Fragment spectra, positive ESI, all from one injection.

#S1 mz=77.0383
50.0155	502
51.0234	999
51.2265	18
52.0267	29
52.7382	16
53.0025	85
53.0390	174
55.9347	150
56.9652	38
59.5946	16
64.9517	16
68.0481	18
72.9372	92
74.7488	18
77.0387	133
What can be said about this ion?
Ion formula probably C6H5+. (p = 0.67). Elutes at 2.2 min.
Fragment ions: 50.0155: C4H2+•; 51.0234: C4H3+ (C2H2 lost); 77.0387: C6H5+ (precursor)

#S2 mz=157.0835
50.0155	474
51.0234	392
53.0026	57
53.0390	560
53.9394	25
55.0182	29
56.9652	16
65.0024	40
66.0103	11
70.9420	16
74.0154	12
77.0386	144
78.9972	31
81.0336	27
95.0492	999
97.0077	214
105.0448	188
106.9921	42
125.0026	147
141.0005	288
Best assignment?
Ion formula probably C6H14NaO3+. The call may need more than this one scan. Elutes at 2.1 min.

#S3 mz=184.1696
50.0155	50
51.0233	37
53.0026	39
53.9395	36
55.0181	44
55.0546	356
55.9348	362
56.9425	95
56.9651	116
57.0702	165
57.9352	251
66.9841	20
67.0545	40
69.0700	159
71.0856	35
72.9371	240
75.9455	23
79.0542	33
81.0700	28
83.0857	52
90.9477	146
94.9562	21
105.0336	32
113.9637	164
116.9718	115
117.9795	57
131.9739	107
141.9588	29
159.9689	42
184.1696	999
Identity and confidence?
Composition C11H22NO+; not identified further. Elutes at 2.2 min.

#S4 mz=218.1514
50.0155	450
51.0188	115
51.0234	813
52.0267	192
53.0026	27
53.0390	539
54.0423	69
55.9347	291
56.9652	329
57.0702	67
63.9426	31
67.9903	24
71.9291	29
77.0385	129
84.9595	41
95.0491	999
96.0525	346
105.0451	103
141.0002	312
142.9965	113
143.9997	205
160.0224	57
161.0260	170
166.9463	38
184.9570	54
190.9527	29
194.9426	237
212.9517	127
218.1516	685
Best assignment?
C12H21NNaO+; most likely C12H21NO as [M+Na]+. No structure assigned. This ion alone may not settle the call. (p = 0.70). Elutes at 2.2 min.
Fragment ions: 50.0155: C4H2+•; 51.0234: C4H3+; 53.0390: C4H5+; 57.0702: C4H9+; 77.0385: C6H5+; 95.0491: C6H7O+; 218.1516: C12H21NNaO+ (precursor)

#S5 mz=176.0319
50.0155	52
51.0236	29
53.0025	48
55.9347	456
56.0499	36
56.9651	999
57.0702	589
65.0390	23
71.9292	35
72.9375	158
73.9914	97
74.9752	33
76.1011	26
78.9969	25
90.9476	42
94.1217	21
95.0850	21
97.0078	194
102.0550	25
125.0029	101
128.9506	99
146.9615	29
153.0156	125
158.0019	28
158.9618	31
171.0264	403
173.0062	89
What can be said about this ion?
Ion formula probably C7H7NNaO3+. This ion alone may not settle the call. Much of the strong signal is not assigned to this ion. Elutes at 2.2 min.

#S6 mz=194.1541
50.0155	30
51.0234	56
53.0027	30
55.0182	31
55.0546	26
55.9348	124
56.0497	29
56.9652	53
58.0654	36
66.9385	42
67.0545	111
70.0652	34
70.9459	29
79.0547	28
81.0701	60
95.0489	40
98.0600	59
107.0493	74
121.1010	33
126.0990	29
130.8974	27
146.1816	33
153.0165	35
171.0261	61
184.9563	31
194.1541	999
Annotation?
Composition C12H20NO+; not identified further. This scan alone may not settle the call. (p = 0.96). Elutes at 2.2 min.
Fragment ions: 50.0155: C4H2+•; 51.0234: C4H3+; 53.0027: C3HO+; 55.0182: C3H3O+; 55.0546: C4H7+; 56.0497: C3H6N+; 58.0654: C3H8N+; 67.0545: C5H7+; 70.0652: C4H8N+; 79.0547: C6H7+; 81.0701: C6H9+; 95.0489: C6H7O+ (C6H13N lost); 98.0600: C5H8NO+ (C7H12 lost); 107.0493: C7H7O+ (C5H13N lost); 121.1010: C9H13+ (C3H7NO lost); 194.1541: C12H20NO+ (precursor)

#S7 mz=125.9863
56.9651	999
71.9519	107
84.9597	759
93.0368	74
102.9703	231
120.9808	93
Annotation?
Likely inorganic or metal-containing ion. (p = 0.80). Elutes at 2.2 min.

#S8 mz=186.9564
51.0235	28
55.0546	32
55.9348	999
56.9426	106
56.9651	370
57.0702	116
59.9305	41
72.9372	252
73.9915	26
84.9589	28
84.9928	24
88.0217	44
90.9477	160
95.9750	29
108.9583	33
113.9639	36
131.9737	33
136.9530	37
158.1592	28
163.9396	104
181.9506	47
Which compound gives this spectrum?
Likely inorganic or metal-containing ion. (p = 0.80). Elutes at 2.1 min.

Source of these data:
Sample origin: Homo sapiens
Acquired on: Q Exactive
Material: plasma
Clinical group: first episode psychosis
Project: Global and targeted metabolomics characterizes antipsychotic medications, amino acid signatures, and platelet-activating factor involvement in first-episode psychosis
